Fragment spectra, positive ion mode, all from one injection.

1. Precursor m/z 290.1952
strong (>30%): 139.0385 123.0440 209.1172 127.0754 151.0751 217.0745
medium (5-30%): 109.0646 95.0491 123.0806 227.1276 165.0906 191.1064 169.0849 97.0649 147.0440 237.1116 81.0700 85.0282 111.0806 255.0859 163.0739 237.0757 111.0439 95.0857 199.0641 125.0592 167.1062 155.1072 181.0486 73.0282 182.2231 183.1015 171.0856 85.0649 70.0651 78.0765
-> Tentative composition C14H28NO5+. Retention 56 s.
Peaks: 73.0282 = C3H5O2+; 81.0700 = C6H9+; 85.0282 = C4H5O2+; 85.0649 = C5H9O+; 95.0491 = C6H7O+; 95.0857 = C7H11+; 97.0649 = C6H9O+; 109.0646 = C7H9O+; 111.0439 = C6H7O2+; 111.0806 = C7H11O+; 123.0440 = C7H7O2+; 123.0806 = C8H11O+; 125.0592 = C7H9O2+; 127.0754 = C7H11O2+; 139.0385 = C7H7O3+; 147.0440 = C9H7O2+; 151.0751 = C9H11O2+; 155.1072 = C9H15O2+; 191.1064 = C12H15O2+ (loss of C2H13NO3); 209.1172 = C12H17O3+ (loss of C2H11NO2); 227.1276 = C12H19O4+ (loss of C2H9NO)

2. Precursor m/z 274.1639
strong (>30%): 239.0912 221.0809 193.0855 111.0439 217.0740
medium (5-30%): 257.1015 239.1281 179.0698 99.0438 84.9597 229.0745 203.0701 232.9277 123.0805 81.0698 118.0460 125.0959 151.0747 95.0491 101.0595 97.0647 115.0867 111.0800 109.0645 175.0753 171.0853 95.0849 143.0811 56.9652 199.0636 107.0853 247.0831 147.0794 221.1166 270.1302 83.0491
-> Tentative composition C13H24NO5+. This scan alone may not settle the call. Retention 58 s.

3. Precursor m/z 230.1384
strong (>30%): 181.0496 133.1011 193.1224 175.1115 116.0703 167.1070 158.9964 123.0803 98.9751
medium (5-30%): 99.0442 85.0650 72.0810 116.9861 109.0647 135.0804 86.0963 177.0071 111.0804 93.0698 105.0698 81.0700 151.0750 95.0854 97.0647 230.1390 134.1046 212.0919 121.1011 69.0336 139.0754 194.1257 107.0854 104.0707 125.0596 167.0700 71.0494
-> The ion is C11H20NO4+. Retention 62 s.
Peaks: 69.0336 = C4H5O+; 71.0494 = C4H7O+; 81.0700 = C6H9+; 85.0650 = C5H9O+; 93.0698 = C7H9+; 95.0854 = C7H11+; 97.0647 = C6H9O+; 99.0442 = C5H7O2+; 105.0698 = C8H9+; 107.0854 = C8H11+; 109.0647 = C7H9O+; 111.0804 = C7H11O+; 121.1011 = C9H13+; 123.0803 = C8H11O+; 125.0596 = C7H9O2+; 133.1011 = C10H13+ (loss of CH7NO4); 135.0804 = C9H11O+ (loss of C2H9NO3); 139.0754 = C8H11O2+ (loss of C3H9NO2); 151.0750 = C9H11O2+ (loss of C2H9NO2); 167.0700 = C9H11O3+ (loss of C2H9NO); 167.1070 = C10H15O2+ (loss of CH5NO2); 230.1390 = C11H20NO4+ precursor

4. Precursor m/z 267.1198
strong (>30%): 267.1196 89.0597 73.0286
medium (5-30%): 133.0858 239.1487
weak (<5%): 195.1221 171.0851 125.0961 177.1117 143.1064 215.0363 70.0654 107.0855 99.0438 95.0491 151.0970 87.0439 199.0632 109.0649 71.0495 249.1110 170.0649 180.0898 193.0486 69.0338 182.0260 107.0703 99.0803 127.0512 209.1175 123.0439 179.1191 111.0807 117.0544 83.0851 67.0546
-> Tentative composition C12H20NaO5+. This ion alone may not settle the call. Retention 57 s.
Peaks: 73.0286 = C3H5O2+; 89.0597 = C4H9O2+; 125.0961 = C8H13O+; 133.0858 = C6H13O3+; 143.1064 = C8H15O2+; 177.1117 = C8H17O4+ (loss of C4H3NaO); 195.1221 = C8H19O5+ (loss of C4HNa); 267.1196 = C12H20NaO5+ precursor

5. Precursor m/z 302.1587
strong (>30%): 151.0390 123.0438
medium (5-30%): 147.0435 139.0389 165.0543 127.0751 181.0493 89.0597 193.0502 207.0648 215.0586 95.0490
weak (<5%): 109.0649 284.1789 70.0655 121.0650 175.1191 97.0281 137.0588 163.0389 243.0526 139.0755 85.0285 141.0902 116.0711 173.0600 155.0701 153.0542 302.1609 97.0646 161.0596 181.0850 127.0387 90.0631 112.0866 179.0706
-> Tentative composition C14H24NO6+. This scan alone may not settle the call. Retention 65 s.
Peaks: 70.0655 = C4H8N+; 89.0597 = C4H9O2+; 95.0490 = C6H7O+; 97.0281 = C5H5O2+; 109.0649 = C7H9O+; 121.0650 = C8H9O+; 123.0438 = C7H7O2+; 127.0751 = C7H11O2+; 137.0588 = C8H9O2+; 139.0389 = C7H7O3+; 147.0435 = C9H7O2+; 151.0390 = C8H7O3+; 163.0389 = C9H7O3+; 165.0543 = C9H9O3+; 207.0648 = C11H11O4+ (loss of C3H13NO2); 302.1609 = C14H24NO6+ precursor

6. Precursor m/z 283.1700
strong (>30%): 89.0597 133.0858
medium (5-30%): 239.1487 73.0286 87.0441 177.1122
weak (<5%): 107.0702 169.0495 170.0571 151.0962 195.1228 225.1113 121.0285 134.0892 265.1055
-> Low-mass fragments fit 133.0858 C6H13O3+, 89.0597 C4H9O2+, 87.0441 C4H7O2+, 73.0286 C3H5O2+. No confident formula. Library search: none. Retention 54 s.

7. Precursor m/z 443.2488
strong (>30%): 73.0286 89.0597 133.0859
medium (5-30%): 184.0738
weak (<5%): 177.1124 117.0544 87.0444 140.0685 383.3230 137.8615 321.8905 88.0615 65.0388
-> Likely formula C19H38O11 ([M+H]+, ion C19H39O11+). Retention 66 s.
Peaks: 73.0286 = C3H5O2+; 89.0597 = C4H9O2+; 133.0859 = C6H13O3+; 177.1124 = C8H17O4+
Possible structures for C19H38O11 [M+H]+ (probability): O=COCCOCCOCCOCCOCCOCCOCCOCCOCCO (in silico) 0.17; O=C(O)CCOCCOCCOCCOCCOCCOCCOCCOCCO 0.05; something else 0.78

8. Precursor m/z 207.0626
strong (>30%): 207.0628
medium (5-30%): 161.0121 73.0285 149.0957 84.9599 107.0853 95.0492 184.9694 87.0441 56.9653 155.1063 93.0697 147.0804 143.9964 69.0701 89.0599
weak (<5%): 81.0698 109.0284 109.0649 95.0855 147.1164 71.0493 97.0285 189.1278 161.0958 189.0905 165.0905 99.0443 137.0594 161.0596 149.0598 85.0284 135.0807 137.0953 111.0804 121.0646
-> The ion is C9H12NaO4+. This ion alone may not settle the call. Retention 62 s.

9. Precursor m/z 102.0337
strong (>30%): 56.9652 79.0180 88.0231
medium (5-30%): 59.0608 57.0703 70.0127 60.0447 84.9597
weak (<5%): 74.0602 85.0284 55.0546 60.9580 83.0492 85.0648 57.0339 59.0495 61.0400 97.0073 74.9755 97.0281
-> No confident formula. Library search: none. Retention 57 s.

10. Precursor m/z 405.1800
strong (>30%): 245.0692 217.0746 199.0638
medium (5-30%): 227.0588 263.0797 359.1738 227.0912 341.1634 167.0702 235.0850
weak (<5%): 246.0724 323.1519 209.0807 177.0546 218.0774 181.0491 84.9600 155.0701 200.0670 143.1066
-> Tentative formulas, best first: C16H29N4O6S+ 0.35. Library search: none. Retention 55 s.

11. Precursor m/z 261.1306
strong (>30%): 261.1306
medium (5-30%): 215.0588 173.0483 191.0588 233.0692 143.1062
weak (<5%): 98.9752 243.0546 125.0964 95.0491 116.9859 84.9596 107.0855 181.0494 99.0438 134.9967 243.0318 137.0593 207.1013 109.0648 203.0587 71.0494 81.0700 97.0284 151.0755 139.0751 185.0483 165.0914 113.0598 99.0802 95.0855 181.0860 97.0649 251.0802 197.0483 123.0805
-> Tentative composition C10H22NaO6+. This ion alone may not settle the call. Retention 60 s.

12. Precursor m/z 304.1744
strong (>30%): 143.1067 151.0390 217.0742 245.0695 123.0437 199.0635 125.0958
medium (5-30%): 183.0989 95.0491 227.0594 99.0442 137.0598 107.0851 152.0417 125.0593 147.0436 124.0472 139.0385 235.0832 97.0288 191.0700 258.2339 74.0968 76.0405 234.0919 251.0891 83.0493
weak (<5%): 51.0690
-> Tentative composition C14H26NO6+. This scan alone may not settle the call. Retention 55 s.
Peaks: 74.0968 = C4H12N+; 83.0493 = C5H7O+; 95.0491 = C6H7O+; 97.0288 = C5H5O2+; 99.0442 = C5H7O2+; 107.0851 = C8H11+; 123.0437 = C7H7O2+; 125.0593 = C7H9O2+; 125.0958 = C8H13O+; 137.0598 = C8H9O2+; 139.0385 = C7H7O3+; 143.1067 = C8H15O2+; 147.0436 = C9H7O2+; 151.0390 = C8H7O3+; 191.0700 = C11H11O3+

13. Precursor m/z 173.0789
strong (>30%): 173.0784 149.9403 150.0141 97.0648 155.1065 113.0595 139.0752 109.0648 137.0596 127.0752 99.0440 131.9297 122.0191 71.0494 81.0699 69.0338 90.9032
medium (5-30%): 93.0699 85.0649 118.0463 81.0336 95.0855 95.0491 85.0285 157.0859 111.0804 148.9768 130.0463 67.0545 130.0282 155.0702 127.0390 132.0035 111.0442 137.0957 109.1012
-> Tentative composition C6H14NaO4+. This scan alone may not settle the call. Much of the strong signal is not assigned to this ion. Retention 63 s.

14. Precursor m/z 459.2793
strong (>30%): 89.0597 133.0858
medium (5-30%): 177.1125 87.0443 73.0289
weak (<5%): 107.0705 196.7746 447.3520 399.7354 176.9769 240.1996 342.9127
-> Tentatively decaethylene glycol, OCCOCCOCCOCCOCCOCCOCCOCCOCCOCCO (C20H42O11, [M+H]+). Class: Organooxygen compounds. Retention 65 s.
Peaks: 73.0289 = C3H5O2+; 87.0443 = C4H7O2+; 89.0597 = C4H9O2+; 133.0858 = C6H13O3+; 177.1125 = C8H17O4+
Possible structures for C20H42O11 [M+H]+ (probability): decaethylene glycol, OCCOCCOCCOCCOCCOCCOCCOCCOCCOCCO 0.67; something else 0.33

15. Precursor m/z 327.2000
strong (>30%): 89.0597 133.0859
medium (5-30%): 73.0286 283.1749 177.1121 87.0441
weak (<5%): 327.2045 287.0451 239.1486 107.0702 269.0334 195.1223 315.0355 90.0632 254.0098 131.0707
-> Likely heptaethylene glycol, OCCOCCOCCOCCOCCOCCOCCO (C14H30O8, [M+H]+). Class: Organooxygen compounds. Retention 66 s.
Peaks: 73.0286 = C3H5O2+; 87.0441 = C4H7O2+; 89.0597 = C4H9O2+ (piece *CCOCCO); 133.0859 = C6H13O3+ (piece *CCOCCOCCO); 177.1121 = C8H17O4+ (piece *CCOCCOCCOCCO); 283.1749 = C12H27O7+ (loss of C2H4O); 327.2045 = C14H31O8+ precursor
Possible structures for C14H30O8 [M+H]+ (probability): heptaethylene glycol, OCCOCCOCCOCCOCCOCCOCCO 0.74; something else 0.26

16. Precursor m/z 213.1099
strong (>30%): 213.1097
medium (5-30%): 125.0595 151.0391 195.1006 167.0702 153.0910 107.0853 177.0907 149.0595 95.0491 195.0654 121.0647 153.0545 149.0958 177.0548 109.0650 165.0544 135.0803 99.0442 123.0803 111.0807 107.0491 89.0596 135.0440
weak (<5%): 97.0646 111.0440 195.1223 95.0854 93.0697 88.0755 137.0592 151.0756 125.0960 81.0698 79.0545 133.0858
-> Tentative composition C9H18NaO4+. This spectrum alone may not be enough to confirm it. Retention 59 s.
Peaks: 79.0545 = C6H7+; 81.0698 = C6H9+; 89.0596 = C4H9O2+; 93.0697 = C7H9+; 95.0491 = C6H7O+; 95.0854 = C7H11+; 97.0646 = C6H9O+; 99.0442 = C5H7O2+; 107.0491 = C7H7O+; 107.0853 = C8H11+; 109.0650 = C7H9O+; 111.0440 = C6H7O2+; 111.0807 = C7H11O+; 121.0647 = C8H9O+ (loss of CH9NaO3); 123.0803 = C8H11O+ (loss of CH7NaO3); 125.0595 = C7H9O2+ (loss of C2H9NaO2); 125.0960 = C8H13O+ (loss of CH5NaO3); 133.0858 = C6H13O3+ (loss of C3H5NaO); 135.0803 = C9H11O+ (loss of H7NaO3); 153.0910 = C9H13O2+ (loss of H5NaO2); 213.1097 = C9H18NaO4+ precursor

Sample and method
Source given for the study: environmental samples
Instrument: Q Exactive
Preparation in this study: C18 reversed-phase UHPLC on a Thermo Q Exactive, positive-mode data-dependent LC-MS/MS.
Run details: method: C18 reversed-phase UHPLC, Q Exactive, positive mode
Dataset: EMP 500 Metabolomics
Keywords: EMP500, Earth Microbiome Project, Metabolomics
